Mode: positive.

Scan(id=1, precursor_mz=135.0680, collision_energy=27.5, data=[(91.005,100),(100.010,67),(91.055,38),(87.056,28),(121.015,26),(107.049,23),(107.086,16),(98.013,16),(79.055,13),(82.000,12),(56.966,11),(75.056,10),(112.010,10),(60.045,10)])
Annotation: By mass alone: 107.049 C7H7O+, 91.055 C7H7+, 79.055 C6H7+. Often a marker: 91.055 (benzyl or tropylium); isomers are possible. Formula: undetermined. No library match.

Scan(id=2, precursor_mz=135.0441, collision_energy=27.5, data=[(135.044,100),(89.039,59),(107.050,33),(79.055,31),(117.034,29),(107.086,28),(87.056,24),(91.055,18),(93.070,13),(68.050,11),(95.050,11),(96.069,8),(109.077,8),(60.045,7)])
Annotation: Ion C8H7O2+, likely [M+H]+ of C8H6O2; structure open.
Peaks:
- m/z 79.055 C6H7+ (C2O2 lost)
- m/z 89.039 C7H5+ (CH2O2 lost)
- m/z 91.055 C7H7+ (CO2 lost)
- m/z 107.050 C7H7O+ (CO lost)
- m/z 117.034 C8H5O+ (H2O lost)
- m/z 135.044 C8H7O2+ precursor
Ranked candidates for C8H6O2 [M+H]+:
- Phthalide, O=C1OCc2ccccc21, p=0.05
- cycloocta-2,5,7-triene-1,4-dione, O=c1ccccc(=O)cc1, p=0.05
- 4H-1-benzofuran-2-one, O=C1C=C2CC=CC=C2O1, p=0.04
- Phthalaldehyde, O=Cc1ccccc1C=O, p=0.03
- none of these, p=0.83

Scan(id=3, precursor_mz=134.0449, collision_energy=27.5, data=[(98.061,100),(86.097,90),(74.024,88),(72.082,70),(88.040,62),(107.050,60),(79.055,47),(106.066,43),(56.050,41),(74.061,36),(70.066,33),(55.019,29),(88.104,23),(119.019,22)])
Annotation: Composition C4H8NO4+; not identified further. Some main peaks are unassigned, so the spectrum may be mixed.

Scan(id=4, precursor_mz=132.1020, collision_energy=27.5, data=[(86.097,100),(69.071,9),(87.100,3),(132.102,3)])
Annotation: Tentatively Leucine, CC(C)CC(N)C(=O)O or a related isomer (C6H13NO2, [M+H]+). Class: Carboxylic acids and derivatives.
Peaks:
- m/z 69.071 C5H9+ (CH5NO2 lost)
- m/z 86.097 C5H12N+ (CH2O2 lost)
- m/z 132.102 C6H14NO2+ precursor
Ranked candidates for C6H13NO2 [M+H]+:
- Leucine, CC(C)CC(N)C(=O)O, p=0.55
- Isoleucine, CCC(C)C(N)C(=O)O, p=0.09
- none of these, p=0.36

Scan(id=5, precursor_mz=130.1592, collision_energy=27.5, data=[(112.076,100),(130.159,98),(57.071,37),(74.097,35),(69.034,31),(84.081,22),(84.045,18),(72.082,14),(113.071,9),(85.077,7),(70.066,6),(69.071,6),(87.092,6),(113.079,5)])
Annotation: Composition C8H20N+; not identified further.

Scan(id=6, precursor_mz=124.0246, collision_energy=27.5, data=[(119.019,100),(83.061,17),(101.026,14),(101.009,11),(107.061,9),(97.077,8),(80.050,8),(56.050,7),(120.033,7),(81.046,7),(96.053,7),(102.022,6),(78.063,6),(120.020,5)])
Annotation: Formula: undetermined. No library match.

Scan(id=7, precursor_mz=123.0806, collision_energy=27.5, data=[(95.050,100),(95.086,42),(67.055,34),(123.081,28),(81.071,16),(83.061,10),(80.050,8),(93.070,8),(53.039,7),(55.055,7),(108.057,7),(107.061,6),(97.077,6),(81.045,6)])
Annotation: Ion C8H11O+, likely [M+H]+ of C8H10O; structure open.
Peaks:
- m/z 53.039 C4H5+ (C4H6O lost)
- m/z 55.055 C4H7+ (C4H4O lost)
- m/z 67.055 C5H7+ (C3H4O lost)
- m/z 81.071 C6H9+ (C2H2O lost)
- m/z 93.070 C7H9+ (CH2O lost)
- m/z 95.050 C6H7O+ (C2H4 lost)
- m/z 95.086 C7H11+ (CO lost)
- m/z 123.081 C8H11O+ precursor

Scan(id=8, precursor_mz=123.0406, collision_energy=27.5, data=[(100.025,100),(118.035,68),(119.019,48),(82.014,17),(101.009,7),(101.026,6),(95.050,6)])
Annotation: Likely magnesium adduct ion: MgC4H7N2O+.

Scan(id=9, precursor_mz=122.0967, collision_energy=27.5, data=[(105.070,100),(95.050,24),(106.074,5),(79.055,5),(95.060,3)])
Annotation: Tentative composition C8H12N+. This spectrum alone may not be enough to confirm it.
Peaks:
- m/z 79.055 C6H7+ (C2H5N lost)
- m/z 105.070 C8H9+ (NH3 lost)

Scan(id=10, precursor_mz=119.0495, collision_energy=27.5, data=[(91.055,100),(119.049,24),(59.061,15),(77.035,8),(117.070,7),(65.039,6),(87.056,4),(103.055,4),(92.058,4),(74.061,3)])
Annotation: Tentative composition C8H7O+. This spectrum alone may not be enough to confirm it.
Peaks:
- m/z 65.039 C5H5+ (C3H2O lost)
- m/z 91.055 C7H7+ (CO lost)
- m/z 119.049 C8H7O+ precursor
Ranked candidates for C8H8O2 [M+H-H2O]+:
- Phenylacetic acid, O=C(O)Cc1ccccc1, p=0.23
- none of these, p=0.77

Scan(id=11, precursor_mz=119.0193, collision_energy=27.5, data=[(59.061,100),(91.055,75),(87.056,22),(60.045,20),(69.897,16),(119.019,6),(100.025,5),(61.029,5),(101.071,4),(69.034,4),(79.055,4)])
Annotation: Formula: undetermined. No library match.

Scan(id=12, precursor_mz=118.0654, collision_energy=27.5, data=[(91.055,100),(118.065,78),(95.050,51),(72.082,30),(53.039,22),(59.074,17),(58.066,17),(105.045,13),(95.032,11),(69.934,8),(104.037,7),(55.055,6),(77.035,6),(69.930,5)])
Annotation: Composition C8H8N+; not identified further.

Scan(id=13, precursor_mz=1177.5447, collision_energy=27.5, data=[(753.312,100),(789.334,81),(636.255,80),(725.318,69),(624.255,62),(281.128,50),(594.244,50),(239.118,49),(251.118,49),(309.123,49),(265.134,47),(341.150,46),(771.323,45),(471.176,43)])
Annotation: Formula: undetermined. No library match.

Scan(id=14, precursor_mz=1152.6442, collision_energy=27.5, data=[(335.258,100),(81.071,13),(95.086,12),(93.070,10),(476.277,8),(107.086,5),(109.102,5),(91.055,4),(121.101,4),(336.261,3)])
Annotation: By mass alone: 95.086 C7H11+, 93.070 C7H9+, 81.071 C6H9+. Formula: undetermined. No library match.

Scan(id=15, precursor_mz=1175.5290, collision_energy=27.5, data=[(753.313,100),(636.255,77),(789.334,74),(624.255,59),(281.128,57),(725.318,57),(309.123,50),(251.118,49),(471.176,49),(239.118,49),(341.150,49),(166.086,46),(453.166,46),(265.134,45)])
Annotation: Formula: undetermined. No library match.

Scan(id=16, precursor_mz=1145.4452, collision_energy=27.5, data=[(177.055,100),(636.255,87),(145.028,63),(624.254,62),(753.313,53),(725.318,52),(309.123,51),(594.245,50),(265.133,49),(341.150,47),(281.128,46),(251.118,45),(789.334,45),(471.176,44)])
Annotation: Formula: undetermined. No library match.

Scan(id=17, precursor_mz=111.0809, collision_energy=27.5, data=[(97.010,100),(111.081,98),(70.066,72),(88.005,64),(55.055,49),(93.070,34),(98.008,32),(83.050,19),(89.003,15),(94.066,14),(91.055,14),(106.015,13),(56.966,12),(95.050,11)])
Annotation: Losses from the precursor: H2O to 93.070, C2H4 to 83.050. By mass alone: 95.050 C6H7O+, 93.070 C7H9+, 83.050 C5H7O+. Formula: undetermined. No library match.

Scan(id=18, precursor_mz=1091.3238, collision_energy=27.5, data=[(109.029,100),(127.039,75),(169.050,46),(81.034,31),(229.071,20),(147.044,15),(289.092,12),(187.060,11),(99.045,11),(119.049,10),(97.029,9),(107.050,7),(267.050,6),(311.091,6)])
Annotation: Tentative composition C50H59O27+.
Peaks:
- m/z 81.034 C5H5O+
- m/z 97.029 C5H5O2+
- m/z 99.045 C5H7O2+
- m/z 107.050 C7H7O+
- m/z 109.029 C6H5O2+
- m/z 119.049 C8H7O+
- m/z 127.039 C6H7O3+
- m/z 147.044 C9H7O2+
- m/z 169.050 C8H9O4+
- m/z 187.060 C8H11O5+
- m/z 229.071 C10H13O6+
- m/z 267.050 C12H11O7+
- m/z 289.092 C12H17O8+
- m/z 311.091 C18H15O5+

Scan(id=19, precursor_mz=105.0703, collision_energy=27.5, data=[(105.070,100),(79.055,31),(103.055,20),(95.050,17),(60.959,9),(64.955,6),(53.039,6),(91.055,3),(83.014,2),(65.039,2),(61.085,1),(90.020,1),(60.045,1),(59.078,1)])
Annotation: By mass alone: 103.055 C8H7+, 91.055 C7H7+, 79.055 C6H7+. Formula: undetermined. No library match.

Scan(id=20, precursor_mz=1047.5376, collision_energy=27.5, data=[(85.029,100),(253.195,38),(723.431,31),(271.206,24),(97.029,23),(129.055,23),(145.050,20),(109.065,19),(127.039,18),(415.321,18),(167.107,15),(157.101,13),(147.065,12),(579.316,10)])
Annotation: Ion C51H83O22+, likely [M+H-H2O]+ of C51H84O23; structure open.
Peaks:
- m/z 85.029 C4H5O2+
- m/z 97.029 C5H5O2+
- m/z 109.065 C7H9O+
- m/z 127.039 C6H7O3+
- m/z 129.055 C6H9O3+
- m/z 145.050 C6H9O4+
- m/z 147.065 C6H11O4+
- m/z 157.101 C12H13+
- m/z 167.107 C10H15O2+
- m/z 253.195 C19H25+
- m/z 271.206 C19H27O+
- m/z 415.321 C27H43O3+
- m/z 579.316 C31H47O10+
- m/z 723.431 C39H63O12+
Ranked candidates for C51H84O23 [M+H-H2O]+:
- CC(CCC1(O)OC2CC3C4CC=C5CC(OC6OC(COC7OC(CO)C(O)C(O)C7O)C(O)C(O)C6OC6OC(C)C(O)C(O)C6O)CCC5(C)C4CCC3(C)C2C1C)COC1OC(CO)C(O)C(O)C1O, p=0.07
- Protodeltonin, CC(CCC1(O)OC2CC3C4CC=C5CC(OC6OC(CO)C(OC7OC(CO)C(O)C(O)C7O)C(O)C6OC6OC(C)C(O)C(O)C6O)CCC5(C)C4CCC3(C)C2C1C)COC1OC(CO)C(O)C(O)C1O, p=0.04
- none of these, p=0.89

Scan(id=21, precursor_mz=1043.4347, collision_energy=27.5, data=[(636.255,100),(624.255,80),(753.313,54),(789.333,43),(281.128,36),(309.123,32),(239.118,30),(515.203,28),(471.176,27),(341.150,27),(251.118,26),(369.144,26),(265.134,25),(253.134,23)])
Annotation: Formula: undetermined. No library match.

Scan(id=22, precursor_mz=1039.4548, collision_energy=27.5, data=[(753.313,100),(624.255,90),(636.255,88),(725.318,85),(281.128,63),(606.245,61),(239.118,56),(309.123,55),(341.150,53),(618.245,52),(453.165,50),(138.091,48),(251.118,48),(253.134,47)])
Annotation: By mass alone: 138.091 C8H12NO+. Formula: undetermined. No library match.

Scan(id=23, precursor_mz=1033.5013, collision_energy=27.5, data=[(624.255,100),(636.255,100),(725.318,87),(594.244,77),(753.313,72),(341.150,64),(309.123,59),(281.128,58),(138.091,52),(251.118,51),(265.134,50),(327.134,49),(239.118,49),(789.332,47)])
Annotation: By mass alone: 138.091 C8H12NO+. Formula: undetermined. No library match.

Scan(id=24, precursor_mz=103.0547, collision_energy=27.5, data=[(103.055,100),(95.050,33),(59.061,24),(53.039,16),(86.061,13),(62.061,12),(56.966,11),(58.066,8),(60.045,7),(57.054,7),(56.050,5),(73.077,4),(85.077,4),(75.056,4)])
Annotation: Tentative composition C8H7+. This spectrum alone may not be enough to confirm it.

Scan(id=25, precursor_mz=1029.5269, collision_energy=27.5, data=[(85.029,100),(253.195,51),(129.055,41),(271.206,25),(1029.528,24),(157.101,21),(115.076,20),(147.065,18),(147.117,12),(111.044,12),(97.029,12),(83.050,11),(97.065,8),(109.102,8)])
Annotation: Tentatively CC1COC2(CC1O)OC1CC3C4CC=C5CC(OC6OC(CO)C(OC7OC(C)C(OC8OC(CO)C(O)C(O)C8O)C(O)C7O)C(O)C6OC6OC(C)C(O)C(O)C6O)CCC5(C)C4CCC3(C)C1C2C or a related isomer (C51H82O22, [M+H-H2O]+).
Peaks:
- m/z 83.050 C5H7O+
- m/z 85.029 C4H5O2+
- m/z 97.029 C5H5O2+
- m/z 97.065 C6H9O+
- m/z 109.102 C8H13+
- m/z 111.044 C6H7O2+
- m/z 115.076 C6H11O2+
- m/z 129.055 C6H9O3+
- m/z 147.065 C6H11O4+
- m/z 147.117 C11H15+
- m/z 157.101 C12H13+
- m/z 253.195 C19H25+
- m/z 271.206 C19H27O+
- m/z 1029.528 C51H81O21+ precursor

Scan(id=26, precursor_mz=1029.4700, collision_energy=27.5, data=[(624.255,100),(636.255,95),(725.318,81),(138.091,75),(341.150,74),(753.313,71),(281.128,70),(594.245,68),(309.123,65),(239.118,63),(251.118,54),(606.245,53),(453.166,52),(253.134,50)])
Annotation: By mass alone: 138.091 C8H12NO+. Formula: undetermined. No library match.

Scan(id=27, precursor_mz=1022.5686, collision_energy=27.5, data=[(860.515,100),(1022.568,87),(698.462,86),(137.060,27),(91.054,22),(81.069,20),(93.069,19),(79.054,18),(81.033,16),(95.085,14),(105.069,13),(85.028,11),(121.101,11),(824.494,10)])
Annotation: Losses from the precursor: C12H20O10 to 698.462. By mass alone: 121.101 C9H13+. Formula: undetermined. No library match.

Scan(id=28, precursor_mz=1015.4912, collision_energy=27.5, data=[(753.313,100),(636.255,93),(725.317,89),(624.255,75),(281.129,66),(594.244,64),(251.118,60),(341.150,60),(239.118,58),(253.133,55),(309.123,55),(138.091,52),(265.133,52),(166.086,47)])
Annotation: By mass alone: 138.091 C8H12NO+. Formula: undetermined. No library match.

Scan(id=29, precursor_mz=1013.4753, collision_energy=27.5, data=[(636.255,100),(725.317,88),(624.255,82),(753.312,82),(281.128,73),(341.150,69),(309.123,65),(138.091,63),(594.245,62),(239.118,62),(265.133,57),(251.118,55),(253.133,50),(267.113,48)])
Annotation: By mass alone: 138.091 C8H12NO+. Formula: undetermined. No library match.

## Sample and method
Organism listed for the study: Musa balbisiana
Acquired on: Q Exactive
Dataset: Reference metabolome of Musa balbisiana, several tissues, redundant spectra removed
